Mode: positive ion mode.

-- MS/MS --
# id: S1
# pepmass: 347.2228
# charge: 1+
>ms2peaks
m/z=81.0700, rel=27, annotation=C6H9+
m/z=107.0856, rel=35, annotation=C8H11+
m/z=133.1013, rel=25, annotation=C10H13+
m/z=145.1014, rel=36, annotation=C11H13+
m/z=147.1171, rel=31, annotation=C11H15+
m/z=159.1169, rel=47, annotation=C12H15+
m/z=203.1070, rel=26, annotation=C13H15O2+
m/z=257.1285, rel=30
m/z=265.1988, rel=28
m/z=283.1734, rel=61
m/z=289.1795, rel=31, annotation=C18H25O3+
m/z=299.1378, rel=26
m/z=311.1992, rel=69, annotation=C21H27O2+
m/z=329.1779, rel=42
m/z=329.2165, rel=100
m/z=330.2196, rel=28
m/z=331.1917, rel=31, annotation=C20H27O4+
m/z=347.2278, rel=28
Call: Ion C21H31O4+, likely [M+H]+ of C21H30O4; structure open. Elutes at 176 s.

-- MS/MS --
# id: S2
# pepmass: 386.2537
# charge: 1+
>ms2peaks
m/z=107.0492, rel=17, annotation=C7H7O+
m/z=109.1012, rel=13, annotation=C8H13+
m/z=126.0221, rel=15
m/z=133.0649, rel=11, annotation=C9H9O+
m/z=147.0806, rel=58, annotation=C10H11O+
m/z=159.0804, rel=10, annotation=C11H11O+
m/z=165.0911, rel=100, annotation=C10H13O2+
m/z=166.0950, rel=13
m/z=229.1586, rel=27
m/z=234.0795, rel=12
m/z=261.1520, rel=10
m/z=269.1893, rel=18, annotation=C19H25O+
m/z=275.1637, rel=70, annotation=C17H23O3+
m/z=276.1670, rel=16
m/z=287.1994, rel=9, annotation=C19H27O2+
m/z=315.1948, rel=30, annotation=C20H27O3+
m/z=316.1946, rel=16
m/z=333.2054, rel=16, annotation=C20H29O4+
Call: Best ion formula, uncertain: C20H36NO6+. Elutes at 180 s.

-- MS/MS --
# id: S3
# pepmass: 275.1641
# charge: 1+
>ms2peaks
m/z=95.0856, rel=12, annotation=C7H11+
m/z=97.0650, rel=9, annotation=C6H9O+
m/z=107.0492, rel=29, annotation=C7H7O+
m/z=109.0650, rel=10, annotation=C7H9O+
m/z=109.1013, rel=20, annotation=C8H13+
m/z=121.0649, rel=10, annotation=C8H9O+
m/z=121.1013, rel=7, annotation=C9H13+
m/z=123.0806, rel=10, annotation=C8H11O+
m/z=133.0651, rel=20, annotation=C9H9O+
m/z=147.0807, rel=59, annotation=C10H11O+
m/z=148.0839, rel=9
m/z=159.0805, rel=19, annotation=C11H11O+
m/z=173.0963, rel=20, annotation=C12H13O+
m/z=229.1587, rel=40, annotation=C16H21O+
m/z=230.1622, rel=9
m/z=231.1739, rel=11, annotation=C16H23O+
m/z=232.1802, rel=6
m/z=275.1636, rel=100, annotation=precursor
Call: Tentatively Podocarpic acid, CC1(C(=O)O)CCCC2(C)c3cc(O)ccc3CCC12 (C17H22O3, [M+H]+). Elutes at 181 s.
Candidates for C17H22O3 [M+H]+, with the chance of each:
Podocarpic acid, CC1(C(=O)O)CCCC2(C)c3cc(O)ccc3CCC12: 0.54
13-Hydroxy-8,11,13-podocarpatrien-18-oic acid, CC1(C(=O)O)CCCC2(C)c3ccc(O)cc3CCC12: 0.16
not listed: 0.30

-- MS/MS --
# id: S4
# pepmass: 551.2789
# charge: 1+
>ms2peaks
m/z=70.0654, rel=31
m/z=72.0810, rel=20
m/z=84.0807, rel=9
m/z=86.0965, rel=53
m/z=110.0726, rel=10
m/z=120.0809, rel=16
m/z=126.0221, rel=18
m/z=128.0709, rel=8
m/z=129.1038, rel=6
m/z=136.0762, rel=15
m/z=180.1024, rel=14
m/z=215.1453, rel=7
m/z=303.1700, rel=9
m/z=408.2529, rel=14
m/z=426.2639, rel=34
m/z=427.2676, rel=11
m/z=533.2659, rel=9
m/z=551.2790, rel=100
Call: Low-mass fragments fit 120.0809 C8H10N+, 86.0965 C5H12N+, 84.0807 C5H10N+, 72.0810 C4H10N+, 70.0654 C4H8N+. Ranked ion formulas (unconfirmed): C28H43N2O7S+ (97% of fragment height). Elutes at 168 s.

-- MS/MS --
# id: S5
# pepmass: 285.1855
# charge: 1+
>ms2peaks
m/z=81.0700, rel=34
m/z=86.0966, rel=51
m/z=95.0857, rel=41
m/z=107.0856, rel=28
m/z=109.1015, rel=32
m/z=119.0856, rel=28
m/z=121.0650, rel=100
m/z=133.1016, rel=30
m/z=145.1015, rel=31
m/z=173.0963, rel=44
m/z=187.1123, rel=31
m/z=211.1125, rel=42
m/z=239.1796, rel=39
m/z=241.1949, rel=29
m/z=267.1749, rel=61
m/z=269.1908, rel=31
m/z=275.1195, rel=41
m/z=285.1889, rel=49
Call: Precursor loses H2O to 267.1749, CO2 to 241.1949, CH2O2 to 239.1796. Low-mass fragments fit 145.1015 C11H13+, 133.1016 C10H13+, 119.0856 C9H11+, 109.1015 C8H13+, 107.0856 C8H11+, 95.0857 C7H11+, 86.0966 C5H12N+, 81.0700 C6H9+. Elutes at 174 s.

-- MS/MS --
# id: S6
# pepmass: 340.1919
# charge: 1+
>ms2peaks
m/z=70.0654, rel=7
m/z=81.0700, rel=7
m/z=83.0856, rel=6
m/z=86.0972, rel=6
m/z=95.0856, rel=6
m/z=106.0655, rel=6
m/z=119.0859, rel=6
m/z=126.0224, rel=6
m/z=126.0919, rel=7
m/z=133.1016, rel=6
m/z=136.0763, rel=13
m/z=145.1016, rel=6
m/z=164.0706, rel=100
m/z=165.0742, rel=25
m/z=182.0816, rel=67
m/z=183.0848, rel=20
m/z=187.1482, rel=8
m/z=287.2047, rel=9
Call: Low-mass fragments fit 145.1016 C11H13+, 136.0763 C8H10NO+, 133.1016 C10H13+, 119.0859 C9H11+, 106.0655 C7H8N+, 95.0856 C7H11+, 86.0972 C5H12N+, 83.0856 C6H11+, 81.0700 C6H9+, 70.0654 C4H8N+. Ranked ion formulas (unconfirmed): C18H30NO3S+ (93% of fragment height). Elutes at 175 s.

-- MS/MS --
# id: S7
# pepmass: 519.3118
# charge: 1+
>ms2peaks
m/z=70.0654, rel=18, annotation=C4H8N+
m/z=72.0812, rel=8, annotation=C4H10N+
m/z=86.0965, rel=33, annotation=C5H12N+
m/z=120.0825, rel=11
m/z=126.0222, rel=100, annotation=C2H8NO3S+
m/z=159.1171, rel=8, annotation=C12H15+
m/z=161.1325, rel=10, annotation=C12H17+
m/z=185.1324, rel=7, annotation=C14H17+
m/z=215.1443, rel=8, annotation=C15H19O+
m/z=281.2308, rel=11, annotation=C18H33S+
m/z=305.2259, rel=9
m/z=323.2367, rel=30
m/z=324.2401, rel=8
m/z=341.2473, rel=12, annotation=C23H33O2+
m/z=448.2520, rel=19, annotation=C25H38NO4S+
m/z=466.2628, rel=61, annotation=C25H40NO5S+
m/z=467.2660, rel=20
m/z=484.2726, rel=8, annotation=C25H42NO6S+
Call: Best ion formula, uncertain: C25H47N2O7S+. Elutes at 176 s.
Candidates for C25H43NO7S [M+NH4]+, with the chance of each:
CC(CC(=O)NCCS(=O)(=O)O)C1CCC2C3C(O)C(O)C4CC(O)CCC4(C)C3CCC12C (in silico): 0.11
not listed: 0.89

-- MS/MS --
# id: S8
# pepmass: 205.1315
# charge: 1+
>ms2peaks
m/z=56.9657, rel=11
m/z=81.0705, rel=9, annotation=C6H9+
m/z=91.0551, rel=11, annotation=C7H7+
m/z=93.0709, rel=13, annotation=C7H9+
m/z=95.0865, rel=9, annotation=C7H11+
m/z=105.0711, rel=15, annotation=C8H9+
m/z=107.0866, rel=11, annotation=C8H11+
m/z=109.1026, rel=14
m/z=116.0540, rel=10
m/z=119.0870, rel=15
m/z=121.1018, rel=7, annotation=C9H13+
m/z=133.1028, rel=11
m/z=145.1015, rel=18
m/z=147.1169, rel=21
m/z=159.0821, rel=9
m/z=178.1205, rel=69, annotation=C9H17NNaO+
m/z=179.1264, rel=10
m/z=205.1316, rel=100, annotation=precursor
Call: Best ion formula, uncertain: C10H18N2NaO+. A better scan would help confirm this. Elutes at 179 s.

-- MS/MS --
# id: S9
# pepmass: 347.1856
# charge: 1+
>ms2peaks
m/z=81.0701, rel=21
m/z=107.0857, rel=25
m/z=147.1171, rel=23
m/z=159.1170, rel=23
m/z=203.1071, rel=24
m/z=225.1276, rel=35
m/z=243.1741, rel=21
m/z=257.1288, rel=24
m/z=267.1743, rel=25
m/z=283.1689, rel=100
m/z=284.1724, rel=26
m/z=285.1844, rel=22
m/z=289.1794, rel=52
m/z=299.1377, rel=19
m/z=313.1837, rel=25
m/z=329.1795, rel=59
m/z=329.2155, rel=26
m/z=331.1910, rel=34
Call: Precursor loses CH2O2 + H2O to 283.1689. Low-mass fragments fit 159.1170 C12H15+, 147.1171 C11H15+, 107.0857 C8H11+, 81.0701 C6H9+. Elutes at 175 s.

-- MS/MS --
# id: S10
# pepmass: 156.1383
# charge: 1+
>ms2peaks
m/z=55.0547, rel=4, annotation=C4H7+
m/z=57.0704, rel=18, annotation=C4H9+
m/z=72.0811, rel=100, annotation=C4H10N+
m/z=73.0850, rel=5
m/z=97.0076, rel=13
m/z=106.9920, rel=14
m/z=110.0713, rel=6
m/z=125.0027, rel=40
Call: Ion C9H18NO+, likely [M+H]+ of C9H17NO; structure open. Elutes at 180 s.

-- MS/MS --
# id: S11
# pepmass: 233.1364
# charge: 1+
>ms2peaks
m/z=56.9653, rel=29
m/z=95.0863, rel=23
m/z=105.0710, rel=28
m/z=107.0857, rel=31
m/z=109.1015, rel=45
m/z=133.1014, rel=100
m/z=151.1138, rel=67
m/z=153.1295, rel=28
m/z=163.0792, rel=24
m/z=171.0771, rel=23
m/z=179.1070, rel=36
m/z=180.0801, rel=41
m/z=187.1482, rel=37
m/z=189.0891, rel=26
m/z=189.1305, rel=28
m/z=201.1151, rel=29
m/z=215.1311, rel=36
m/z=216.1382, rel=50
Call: Low-mass fragments fit 133.1014 C10H13+, 109.1015 C8H13+, 107.0857 C8H11+, 105.0710 C8H9+, 95.0863 C7H11+. Elutes at 169 s.

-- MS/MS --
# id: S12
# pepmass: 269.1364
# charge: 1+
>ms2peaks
m/z=71.0495, rel=4, annotation=C4H7O+
m/z=81.0701, rel=9, annotation=C6H9+
m/z=93.0699, rel=4, annotation=C7H9+
m/z=95.0855, rel=7, annotation=C7H11+
m/z=107.0856, rel=6, annotation=C8H11+
m/z=109.1012, rel=6, annotation=C8H13+
m/z=119.0859, rel=8, annotation=C9H11+
m/z=131.0860, rel=5, annotation=C10H11+
m/z=133.1015, rel=5, annotation=C10H13+
m/z=135.1173, rel=5, annotation=C10H15+
m/z=137.0603, rel=13, annotation=C8H9O2+
m/z=145.1016, rel=7, annotation=C11H13+
m/z=147.0809, rel=5, annotation=C10H11O+
m/z=153.1297, rel=5
m/z=205.1587, rel=5
m/z=225.1638, rel=6
m/z=253.1951, rel=6
m/z=269.1357, rel=100, annotation=precursor
Call: Ion C12H22NaO5+, likely [M+Na]+ of C12H22O5; structure open. Elutes at 176 s.

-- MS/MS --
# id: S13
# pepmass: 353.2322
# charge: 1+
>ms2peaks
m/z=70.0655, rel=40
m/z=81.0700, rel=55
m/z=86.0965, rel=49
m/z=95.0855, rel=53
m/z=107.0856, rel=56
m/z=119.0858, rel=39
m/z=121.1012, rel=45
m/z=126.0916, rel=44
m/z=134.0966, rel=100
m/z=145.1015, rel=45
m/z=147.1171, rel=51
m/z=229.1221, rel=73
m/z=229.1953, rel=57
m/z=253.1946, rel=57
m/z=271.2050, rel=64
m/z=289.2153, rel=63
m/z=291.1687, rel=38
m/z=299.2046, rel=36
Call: Precursor loses CH2O2 + H2O to 289.2153. Low-mass fragments fit 147.1171 C11H15+, 145.1015 C11H13+, 134.0966 C9H12N+, 121.1012 C9H13+, 119.0858 C9H11+, 107.0856 C8H11+, 95.0855 C7H11+, 86.0965 C5H12N+, 81.0700 C6H9+, 70.0655 C4H8N+. Elutes at 169 s.

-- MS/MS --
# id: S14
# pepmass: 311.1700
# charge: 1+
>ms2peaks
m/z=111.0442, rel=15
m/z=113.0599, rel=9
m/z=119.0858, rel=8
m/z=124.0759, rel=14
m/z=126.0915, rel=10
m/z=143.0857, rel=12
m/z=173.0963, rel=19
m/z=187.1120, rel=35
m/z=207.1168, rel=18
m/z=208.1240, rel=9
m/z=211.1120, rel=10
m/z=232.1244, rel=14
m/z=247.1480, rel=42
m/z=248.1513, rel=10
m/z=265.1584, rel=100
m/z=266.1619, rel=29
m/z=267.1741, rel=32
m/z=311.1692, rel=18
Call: Best ion formula, uncertain: C14H23N4O4+. This spectrum alone may not be enough to confirm it. Some main peaks are unassigned, so the spectrum may be mixed. Elutes at 168 s.

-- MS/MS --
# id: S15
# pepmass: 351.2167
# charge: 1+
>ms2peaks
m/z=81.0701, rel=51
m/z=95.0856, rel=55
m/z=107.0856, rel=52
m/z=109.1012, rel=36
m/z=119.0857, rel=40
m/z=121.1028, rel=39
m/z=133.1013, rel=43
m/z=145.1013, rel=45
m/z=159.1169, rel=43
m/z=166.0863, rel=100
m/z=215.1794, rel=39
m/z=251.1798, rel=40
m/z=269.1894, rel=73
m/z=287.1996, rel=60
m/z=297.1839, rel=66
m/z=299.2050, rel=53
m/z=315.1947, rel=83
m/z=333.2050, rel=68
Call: Precursor loses H2O to 333.2050, 2 H2O to 315.1947, 3 H2O to 297.1839, CH2O2 + H2O to 287.1996. Low-mass fragments fit 159.1169 C12H15+, 145.1013 C11H13+, 133.1013 C10H13+, 119.0857 C9H11+, 109.1012 C8H13+, 107.0856 C8H11+, 95.0856 C7H11+, 81.0701 C6H9+. Elutes at 180 s.

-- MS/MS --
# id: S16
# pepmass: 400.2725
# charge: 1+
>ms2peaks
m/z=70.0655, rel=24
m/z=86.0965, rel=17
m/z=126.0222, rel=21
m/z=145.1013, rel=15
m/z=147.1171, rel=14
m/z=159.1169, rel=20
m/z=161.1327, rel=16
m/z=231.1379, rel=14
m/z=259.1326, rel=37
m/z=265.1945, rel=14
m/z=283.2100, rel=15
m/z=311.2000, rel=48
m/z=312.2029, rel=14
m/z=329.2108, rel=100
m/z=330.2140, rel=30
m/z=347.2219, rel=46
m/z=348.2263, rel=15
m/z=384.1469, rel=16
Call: Low-mass fragments fit 161.1327 C12H17+, 159.1169 C12H15+, 147.1171 C11H15+, 145.1013 C11H13+, 86.0965 C5H12N+, 70.0655 C4H8N+. Elutes at 177 s.

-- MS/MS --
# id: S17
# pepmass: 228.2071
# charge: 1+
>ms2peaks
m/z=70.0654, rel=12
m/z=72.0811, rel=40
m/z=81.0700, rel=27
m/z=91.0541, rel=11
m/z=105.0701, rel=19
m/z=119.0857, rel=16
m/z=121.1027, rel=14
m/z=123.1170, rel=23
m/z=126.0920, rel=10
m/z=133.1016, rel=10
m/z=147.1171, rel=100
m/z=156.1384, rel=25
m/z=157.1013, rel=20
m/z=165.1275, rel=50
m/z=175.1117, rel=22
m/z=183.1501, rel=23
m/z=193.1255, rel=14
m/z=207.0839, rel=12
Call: Best ion formula, uncertain: C12H26N3O+. This spectrum alone may not be enough to confirm it. Elutes at 178 s.

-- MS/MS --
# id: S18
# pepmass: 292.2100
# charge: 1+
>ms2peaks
m/z=67.0546, rel=29, annotation=C5H7+
m/z=69.0702, rel=43, annotation=C5H9+
m/z=71.0494, rel=35, annotation=C4H7O+
m/z=81.0701, rel=44, annotation=C6H9+
m/z=83.0856, rel=30, annotation=C6H11+
m/z=86.0965, rel=29, annotation=C5H12N+
m/z=91.0543, rel=29, annotation=C7H7+
m/z=95.0856, rel=48, annotation=C7H11+
m/z=99.0441, rel=100, annotation=C5H7O2+
m/z=105.0699, rel=28, annotation=C8H9+
m/z=107.0857, rel=34, annotation=C8H11+
m/z=115.0393, rel=25, annotation=C5H7O3+
m/z=117.0547, rel=50, annotation=C5H9O3+
m/z=119.0859, rel=32, annotation=C9H11+
m/z=123.0808, rel=34, annotation=C8H11O+
m/z=133.1014, rel=32, annotation=C10H13+
m/z=221.1537, rel=41, annotation=C14H21O2+
m/z=275.2048, rel=47
Call: Best ion formula, uncertain: C14H30NO5+. This ion alone may not settle the call. Elutes at 178 s.

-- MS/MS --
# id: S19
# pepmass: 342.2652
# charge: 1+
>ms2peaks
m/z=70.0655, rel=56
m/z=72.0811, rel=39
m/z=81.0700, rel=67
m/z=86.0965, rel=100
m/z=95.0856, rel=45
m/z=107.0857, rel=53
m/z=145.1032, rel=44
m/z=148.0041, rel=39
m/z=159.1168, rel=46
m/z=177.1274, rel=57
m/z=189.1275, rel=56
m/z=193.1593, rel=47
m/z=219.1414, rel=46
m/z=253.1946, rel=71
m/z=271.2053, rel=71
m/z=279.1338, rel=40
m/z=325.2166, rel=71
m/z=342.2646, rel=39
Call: Ranked ion formulas (unconfirmed): C19H36NO4+ (67% of fragment height). Top candidate: [M+H]+ of C19H35NO4. Assuming C19H36NO4+: fragments: 271.2053 C19H27O+, 253.1946 C19H25+, 193.1593 C13H21O+, 177.1274 C12H17O+, 159.1168 C12H15+, 107.0857 C8H11+, 95.0856 C7H11+, 86.0965 C5H12N+, 81.0700 C6H9+, 72.0811 C4H10N+, 70.0655 C4H8N+. Elutes at 174 s.

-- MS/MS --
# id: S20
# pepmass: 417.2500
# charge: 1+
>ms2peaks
m/z=70.0655, rel=25, annotation=C4H8N+
m/z=72.0811, rel=83, annotation=C4H10N+
m/z=86.0965, rel=100, annotation=C5H12N+
m/z=110.0714, rel=9, annotation=C5H8N3+
m/z=120.0809, rel=15, annotation=C8H10N+
m/z=126.0221, rel=14
m/z=127.0868, rel=43, annotation=C6H11N2O+
m/z=132.0809, rel=10, annotation=C9H10N+
m/z=159.0919, rel=27, annotation=C10H11N2+
m/z=185.1652, rel=50, annotation=C10H21N2O+
m/z=187.0869, rel=19, annotation=C11H11N2O+
m/z=188.0709, rel=54, annotation=C11H10NO2+
m/z=193.0977, rel=11, annotation=C10H13N2O2+
m/z=205.0975, rel=34, annotation=C11H13N2O2+
m/z=213.1634, rel=22, annotation=C16H21+
m/z=258.1592, rel=16, annotation=C15H20N3O+
m/z=286.1538, rel=14, annotation=C16H20N3O2+
m/z=294.1565, rel=29, annotation=C15H22N2O4+•
Call: Tentatively CC(C)CC(NC(=O)C(N)C(C)C)C(=O)NC(Cc1c[nH]c2ccccc12)C(=O)O or a related isomer (C22H32N4O4, [M+H]+). Likely class: Polypeptides. Elutes at 171 s.
Candidates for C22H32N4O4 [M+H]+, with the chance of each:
CC(C)CC(NC(=O)C(N)C(C)C)C(=O)NC(Cc1c[nH]c2ccccc12)C(=O)O: 0.14
CCC(C)C(NC(=O)C(N)C(C)C)C(=O)NC(Cc1c[nH]c2ccccc12)C(=O)O: 0.05
not listed: 0.81

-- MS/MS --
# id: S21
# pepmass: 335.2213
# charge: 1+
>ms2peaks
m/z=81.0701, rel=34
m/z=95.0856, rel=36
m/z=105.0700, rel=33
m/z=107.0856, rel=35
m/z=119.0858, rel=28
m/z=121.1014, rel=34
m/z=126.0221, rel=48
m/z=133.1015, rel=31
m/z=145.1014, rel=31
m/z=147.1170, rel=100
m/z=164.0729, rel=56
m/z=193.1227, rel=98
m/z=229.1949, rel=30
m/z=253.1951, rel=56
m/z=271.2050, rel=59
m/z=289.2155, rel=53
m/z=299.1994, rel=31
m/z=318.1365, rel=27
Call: Precursor loses 2 H2O to 299.1994, CH2O2 to 289.2155, CH2O2 + H2O to 271.2050. Low-mass fragments fit 147.1170 C11H15+, 145.1014 C11H13+, 133.1015 C10H13+, 121.1014 C9H13+, 119.0858 C9H11+, 107.0856 C8H11+, 105.0700 C8H9+, 95.0856 C7H11+, 81.0701 C6H9+. Elutes at 169 s.

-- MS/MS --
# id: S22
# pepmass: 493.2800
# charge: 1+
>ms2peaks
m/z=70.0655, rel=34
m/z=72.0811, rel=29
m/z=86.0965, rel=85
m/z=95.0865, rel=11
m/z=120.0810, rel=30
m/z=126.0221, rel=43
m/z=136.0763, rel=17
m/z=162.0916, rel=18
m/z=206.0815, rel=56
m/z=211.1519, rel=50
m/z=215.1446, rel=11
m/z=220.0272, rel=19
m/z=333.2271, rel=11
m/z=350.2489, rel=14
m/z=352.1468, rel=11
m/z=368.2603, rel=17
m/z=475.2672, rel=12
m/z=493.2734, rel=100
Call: Low-mass fragments fit 120.0810 C8H10N+, 95.0865 C7H11+, 86.0965 C5H12N+, 72.0811 C4H10N+, 70.0655 C4H8N+. Elutes at 175 s.

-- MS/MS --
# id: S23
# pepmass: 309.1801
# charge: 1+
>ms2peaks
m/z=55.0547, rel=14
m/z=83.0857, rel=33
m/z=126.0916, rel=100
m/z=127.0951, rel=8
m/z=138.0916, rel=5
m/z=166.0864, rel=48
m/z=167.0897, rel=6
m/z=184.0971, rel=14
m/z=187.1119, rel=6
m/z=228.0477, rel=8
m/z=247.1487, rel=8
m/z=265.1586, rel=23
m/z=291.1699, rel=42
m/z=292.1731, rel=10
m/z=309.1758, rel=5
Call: Precursor loses H2O to 291.1699. Ranked ion formulas (unconfirmed): C16H25N2O4+ (66% of fragment height). Top candidate: [M+H]+ of C16H24N2O4. Assuming C16H25N2O4+: fragment formulas: 291.1699 C16H23N2O3+, 187.1119 C13H15O+, 184.0971 C9H14NO3+, 166.0864 C9H12NO2+, 138.0916 C8H12NO+, 126.0916 C7H12NO+, 83.0857 C6H11+, 55.0547 C4H7+. Elutes at 170 s.

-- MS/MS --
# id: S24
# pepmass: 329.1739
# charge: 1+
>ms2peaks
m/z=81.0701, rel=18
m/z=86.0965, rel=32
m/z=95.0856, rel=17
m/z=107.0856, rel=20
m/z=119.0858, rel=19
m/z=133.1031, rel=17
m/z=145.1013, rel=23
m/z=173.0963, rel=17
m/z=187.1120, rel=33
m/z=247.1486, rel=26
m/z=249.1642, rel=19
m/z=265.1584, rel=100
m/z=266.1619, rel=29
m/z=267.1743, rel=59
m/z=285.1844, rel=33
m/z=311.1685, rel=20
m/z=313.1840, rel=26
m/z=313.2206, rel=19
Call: Precursor loses CO2 to 285.1844, CH2O2 + H2O to 265.1584. Low-mass fragments fit 145.1013 C11H13+, 119.0858 C9H11+, 107.0856 C8H11+, 95.0856 C7H11+, 86.0965 C5H12N+, 81.0701 C6H9+. Elutes at 168 s.

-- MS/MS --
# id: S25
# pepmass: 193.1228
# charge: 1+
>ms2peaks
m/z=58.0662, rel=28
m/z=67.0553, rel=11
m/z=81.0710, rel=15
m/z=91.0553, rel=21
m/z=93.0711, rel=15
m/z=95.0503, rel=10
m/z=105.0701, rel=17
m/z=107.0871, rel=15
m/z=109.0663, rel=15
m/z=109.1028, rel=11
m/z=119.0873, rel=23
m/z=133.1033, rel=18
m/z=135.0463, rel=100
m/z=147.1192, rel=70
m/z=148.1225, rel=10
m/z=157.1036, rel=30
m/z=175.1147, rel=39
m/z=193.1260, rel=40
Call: Composition C12H17O2+; not identified further. A better scan would help confirm this. Elutes at 176 s.

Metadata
Organism or sample type: Mus musculus
Mass spectrometer: Q Exactive
Study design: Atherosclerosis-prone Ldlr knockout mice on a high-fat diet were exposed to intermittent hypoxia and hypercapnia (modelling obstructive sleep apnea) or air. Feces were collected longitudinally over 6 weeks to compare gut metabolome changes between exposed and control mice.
Health: healthy
Genotype: Ldlr knockout
Treatment: air (control)
Method: RPLC positive mode Q Exactive
Material: feces
Medium: high-fat diet
Time: age 10.5 weeks
Study: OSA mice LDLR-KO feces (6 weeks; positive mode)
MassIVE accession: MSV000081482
